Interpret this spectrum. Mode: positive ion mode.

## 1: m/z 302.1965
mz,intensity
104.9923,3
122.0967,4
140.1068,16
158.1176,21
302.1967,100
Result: Tentatively Trachelanthine, CC(C)C(O)(C(=O)OCC1CC[N+]2([O-])CCCC12)C(C)O or a related isomer (C15H27NO5, [M+H]+). Class: Pyrrolizidines. Confidence 0.54. Retention time: 62 s.
Ranked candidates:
CC(C)C(O)(C(=O)OCC1CC[N+]2(O)CCCC12)C(C)O as [M]+: 28%
Trachelanthine, CC(C)C(O)(C(=O)OCC1CC[N+]2([O-])CCCC12)C(C)O as [M+H]+: 12%
Megalanthonine, CC(C)C(O)(C(=O)OCC1CCN2CCC(O)C12)C(C)O as [M+H]+: 11%
CC(C)C(O)(C(=O)OCC1CC2CCC[N+]2([O-])C1)C(C)O as [M+H]+: 5%
CC(C)C(O)(C(=O)OC1CCN2CCC(CO)C12)C(C)O as [M+H]+: 5%
something else: 39%
Peaks:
m/z 302.1967 C15H28NO5+ (precursor)
m/z 158.1176 C8H16NO2+
m/z 140.1068 C8H14NO+
m/z 122.0967 C8H12N+

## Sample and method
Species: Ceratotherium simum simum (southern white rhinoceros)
Acquired on: Q Exactive
Preparation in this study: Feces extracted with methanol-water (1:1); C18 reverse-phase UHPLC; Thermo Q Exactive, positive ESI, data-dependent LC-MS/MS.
Material: feces
Latitude and longitude as deposited: 32.88 N, 117.23 W
Health: healthy
Setting: zoo
Sex: female
Extract: methanol-water (1:1)
Method: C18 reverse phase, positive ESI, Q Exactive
Title: SD Zoo - Rhino fecal samples 2019
MassIVE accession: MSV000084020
